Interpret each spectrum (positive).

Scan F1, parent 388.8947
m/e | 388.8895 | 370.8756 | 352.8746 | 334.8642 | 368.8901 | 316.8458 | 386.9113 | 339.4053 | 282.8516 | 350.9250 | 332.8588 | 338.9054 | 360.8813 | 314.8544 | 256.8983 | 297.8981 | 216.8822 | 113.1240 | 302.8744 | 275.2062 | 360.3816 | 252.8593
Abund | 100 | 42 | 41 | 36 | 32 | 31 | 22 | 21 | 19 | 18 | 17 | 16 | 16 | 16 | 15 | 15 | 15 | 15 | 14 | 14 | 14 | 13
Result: Mass differences fit HF to 368.8901, 2 H2O to 352.8746, 3 H2O to 334.8642. RT = 1.2 min

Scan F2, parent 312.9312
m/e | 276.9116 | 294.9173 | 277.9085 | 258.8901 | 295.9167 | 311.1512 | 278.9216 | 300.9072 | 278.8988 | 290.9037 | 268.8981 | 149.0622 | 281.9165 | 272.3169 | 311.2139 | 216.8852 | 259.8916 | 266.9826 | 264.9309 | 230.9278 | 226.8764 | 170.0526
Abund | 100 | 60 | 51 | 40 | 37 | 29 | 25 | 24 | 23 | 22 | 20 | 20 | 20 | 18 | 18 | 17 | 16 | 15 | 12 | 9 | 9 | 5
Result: Reads as inorganic or metal-containing ion. A better scan would help confirm this. RT = 1.2 min

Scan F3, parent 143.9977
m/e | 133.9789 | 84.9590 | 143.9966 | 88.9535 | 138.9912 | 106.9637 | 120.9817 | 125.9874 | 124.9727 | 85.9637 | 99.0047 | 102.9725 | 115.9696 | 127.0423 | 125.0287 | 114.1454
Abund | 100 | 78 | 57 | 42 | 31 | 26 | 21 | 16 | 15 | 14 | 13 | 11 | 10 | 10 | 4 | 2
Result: Reads as inorganic or metal-containing ion. RT = 1.2 min

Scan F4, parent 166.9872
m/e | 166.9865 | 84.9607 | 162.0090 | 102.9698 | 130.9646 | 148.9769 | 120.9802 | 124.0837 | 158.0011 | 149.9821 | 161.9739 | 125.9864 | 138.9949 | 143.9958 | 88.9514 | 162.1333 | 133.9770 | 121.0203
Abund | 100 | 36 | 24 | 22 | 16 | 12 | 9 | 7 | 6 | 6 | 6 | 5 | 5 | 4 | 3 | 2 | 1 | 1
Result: Reads as inorganic or metal-containing ion. RT = 1.2 min

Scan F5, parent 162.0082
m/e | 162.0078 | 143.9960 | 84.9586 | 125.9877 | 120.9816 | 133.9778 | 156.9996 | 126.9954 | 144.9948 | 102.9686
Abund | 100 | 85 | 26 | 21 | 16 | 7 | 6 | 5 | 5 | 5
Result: Reads as inorganic or metal-containing ion. RT = 1.3 min

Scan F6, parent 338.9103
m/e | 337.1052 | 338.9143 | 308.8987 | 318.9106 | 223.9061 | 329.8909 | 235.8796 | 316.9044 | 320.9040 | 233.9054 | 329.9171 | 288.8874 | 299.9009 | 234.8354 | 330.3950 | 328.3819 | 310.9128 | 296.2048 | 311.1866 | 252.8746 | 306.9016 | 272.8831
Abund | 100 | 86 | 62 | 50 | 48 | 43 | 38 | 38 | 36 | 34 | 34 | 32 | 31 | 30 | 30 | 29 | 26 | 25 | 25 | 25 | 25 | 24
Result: Mass differences fit CO to 310.9128, CH2O to 308.8987. RT = 1.3 min

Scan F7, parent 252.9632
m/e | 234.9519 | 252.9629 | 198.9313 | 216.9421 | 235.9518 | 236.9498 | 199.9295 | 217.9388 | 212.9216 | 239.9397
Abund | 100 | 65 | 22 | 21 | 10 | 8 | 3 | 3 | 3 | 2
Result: Reads as inorganic or metal-containing ion. RT = 1.4 min

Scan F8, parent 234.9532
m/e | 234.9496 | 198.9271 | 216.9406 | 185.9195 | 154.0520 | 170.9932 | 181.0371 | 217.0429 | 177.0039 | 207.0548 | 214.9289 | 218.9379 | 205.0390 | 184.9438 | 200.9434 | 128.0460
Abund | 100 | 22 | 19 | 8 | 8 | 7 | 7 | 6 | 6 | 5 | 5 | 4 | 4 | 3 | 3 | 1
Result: Reads as inorganic or metal-containing ion. A better scan would help confirm this. RT = 1.4 min

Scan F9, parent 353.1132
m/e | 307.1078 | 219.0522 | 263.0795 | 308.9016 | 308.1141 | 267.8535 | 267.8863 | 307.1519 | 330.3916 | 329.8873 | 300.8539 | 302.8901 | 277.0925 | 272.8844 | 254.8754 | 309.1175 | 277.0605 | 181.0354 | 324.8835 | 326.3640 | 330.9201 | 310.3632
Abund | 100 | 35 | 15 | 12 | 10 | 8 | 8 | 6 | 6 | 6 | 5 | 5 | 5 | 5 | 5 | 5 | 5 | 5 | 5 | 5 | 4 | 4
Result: Tentative composition C19H17N2O5+. RT = 1.4 min.
Fragment ions: 277.0605 C16H9N2O3+ (C3H8O2 lost) | 307.1078 C18H15N2O3+ (CH2O2 lost)

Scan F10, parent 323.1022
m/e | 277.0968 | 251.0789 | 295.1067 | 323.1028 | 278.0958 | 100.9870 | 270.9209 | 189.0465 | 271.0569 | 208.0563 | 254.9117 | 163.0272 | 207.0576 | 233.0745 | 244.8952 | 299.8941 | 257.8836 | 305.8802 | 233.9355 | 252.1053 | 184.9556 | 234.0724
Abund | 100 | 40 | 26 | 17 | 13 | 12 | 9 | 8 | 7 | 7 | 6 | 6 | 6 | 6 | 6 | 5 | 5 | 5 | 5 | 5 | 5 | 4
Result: Tentative composition C18H15N2O4+. A better scan would help confirm this. RT = 1.5 min.
Fragment ions: 100.9870 C3HO4+ | 207.0576 C13H7N2O+ (C5H8O3 lost) | 251.0789 C15H11N2O2+ (C3H4O2 lost) | 277.0968 C17H13N2O2+ (CH2O2 lost) | 295.1067 C17H15N2O3+ (CO lost) | 323.1028 C18H15N2O4+ (precursor)

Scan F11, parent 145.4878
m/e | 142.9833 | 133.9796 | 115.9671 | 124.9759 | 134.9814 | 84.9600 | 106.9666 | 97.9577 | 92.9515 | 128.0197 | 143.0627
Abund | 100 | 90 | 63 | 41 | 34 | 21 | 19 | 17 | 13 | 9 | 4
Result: Reads as inorganic or metal-containing ion. RT = 1.5 min

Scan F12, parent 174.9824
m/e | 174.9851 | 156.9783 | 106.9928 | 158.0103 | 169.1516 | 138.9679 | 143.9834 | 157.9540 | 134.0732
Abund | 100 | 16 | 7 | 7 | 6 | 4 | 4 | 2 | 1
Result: Reads as inorganic or metal-containing ion. A better scan would help confirm this. RT = 1.5 min

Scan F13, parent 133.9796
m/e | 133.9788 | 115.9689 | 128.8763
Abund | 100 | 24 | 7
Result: Reads as inorganic or metal-containing ion. A better scan would help confirm this. RT = 1.5 min

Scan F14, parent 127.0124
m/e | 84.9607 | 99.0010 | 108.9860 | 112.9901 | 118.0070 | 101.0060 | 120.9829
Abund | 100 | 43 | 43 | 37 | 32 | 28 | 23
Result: Reads as inorganic or metal-containing ion. A better scan would help confirm this. RT = 1.6 min

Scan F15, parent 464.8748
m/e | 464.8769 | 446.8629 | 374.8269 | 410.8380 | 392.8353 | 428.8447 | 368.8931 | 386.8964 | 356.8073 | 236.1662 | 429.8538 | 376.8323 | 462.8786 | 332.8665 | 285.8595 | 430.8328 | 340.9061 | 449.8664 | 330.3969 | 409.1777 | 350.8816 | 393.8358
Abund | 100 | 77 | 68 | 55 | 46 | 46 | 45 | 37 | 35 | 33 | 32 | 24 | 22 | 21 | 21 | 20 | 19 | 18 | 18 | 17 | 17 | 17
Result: Mass differences fit H2O to 446.8629. RT = 1.6 min

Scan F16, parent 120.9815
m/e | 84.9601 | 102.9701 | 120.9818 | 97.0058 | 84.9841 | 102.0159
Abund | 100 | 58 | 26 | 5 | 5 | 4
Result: Mass differences fit H2O to 102.9701, 2 H2O to 84.9601. RT = 1.6 min

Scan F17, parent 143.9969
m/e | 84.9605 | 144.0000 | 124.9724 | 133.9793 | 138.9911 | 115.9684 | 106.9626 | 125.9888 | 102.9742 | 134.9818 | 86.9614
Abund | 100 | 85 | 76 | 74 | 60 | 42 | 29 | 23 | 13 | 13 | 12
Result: Reads as inorganic or metal-containing ion. RT = 1.6 min

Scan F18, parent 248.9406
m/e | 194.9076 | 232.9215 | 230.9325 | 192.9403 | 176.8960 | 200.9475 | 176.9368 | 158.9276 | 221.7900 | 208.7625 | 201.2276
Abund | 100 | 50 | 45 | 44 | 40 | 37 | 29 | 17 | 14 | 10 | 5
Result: Formula candidates: C7H7BrClN2O+ (score 0.18, explains 60%). Mass differences fit 3 H2O to 194.9076. RT = 1.7 min

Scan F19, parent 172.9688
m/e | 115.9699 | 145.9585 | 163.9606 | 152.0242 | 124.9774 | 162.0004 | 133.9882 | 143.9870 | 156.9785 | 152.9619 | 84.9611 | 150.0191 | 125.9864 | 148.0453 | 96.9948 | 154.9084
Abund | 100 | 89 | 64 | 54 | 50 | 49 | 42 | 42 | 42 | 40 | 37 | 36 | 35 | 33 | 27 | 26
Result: Reads as inorganic or metal-containing ion. A better scan would help confirm this. RT = 1.7 min

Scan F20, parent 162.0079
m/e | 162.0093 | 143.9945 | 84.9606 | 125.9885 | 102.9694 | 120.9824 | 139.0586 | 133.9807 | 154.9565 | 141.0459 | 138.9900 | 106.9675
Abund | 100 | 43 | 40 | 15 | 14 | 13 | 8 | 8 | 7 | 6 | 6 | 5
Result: Reads as inorganic or metal-containing ion. RT = 1.7 min

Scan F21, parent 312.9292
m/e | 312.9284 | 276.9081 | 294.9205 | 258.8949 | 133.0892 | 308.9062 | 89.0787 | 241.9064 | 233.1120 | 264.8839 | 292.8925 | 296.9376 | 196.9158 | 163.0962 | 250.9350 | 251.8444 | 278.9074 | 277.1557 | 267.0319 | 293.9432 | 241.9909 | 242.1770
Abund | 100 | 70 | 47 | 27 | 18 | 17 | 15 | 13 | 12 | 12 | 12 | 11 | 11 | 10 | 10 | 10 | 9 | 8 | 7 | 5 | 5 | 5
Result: Reads as inorganic or metal-containing ion. A better scan would help confirm this. RT = 1.8 min

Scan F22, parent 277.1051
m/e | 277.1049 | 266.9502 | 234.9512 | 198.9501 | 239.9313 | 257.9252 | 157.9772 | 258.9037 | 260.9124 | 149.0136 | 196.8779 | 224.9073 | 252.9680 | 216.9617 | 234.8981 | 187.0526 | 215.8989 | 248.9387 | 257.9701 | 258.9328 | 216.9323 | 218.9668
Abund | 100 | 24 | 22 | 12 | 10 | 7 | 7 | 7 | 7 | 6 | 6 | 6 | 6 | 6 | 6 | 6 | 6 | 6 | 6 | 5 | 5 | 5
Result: Composition C10H22KO6+; not identified further. This ion alone may not settle the call. RT = 1.8 min

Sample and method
Organism or sample type: Homo sapiens
Acquired on: maXis
Clinical group: healthy
Extract: ethanol-water 1:1
Material: facial skin swab
Method: C18 reverse phase, ESI positive, maXis
Title: Shiseido skin samples
Keywords: skin, beauty products
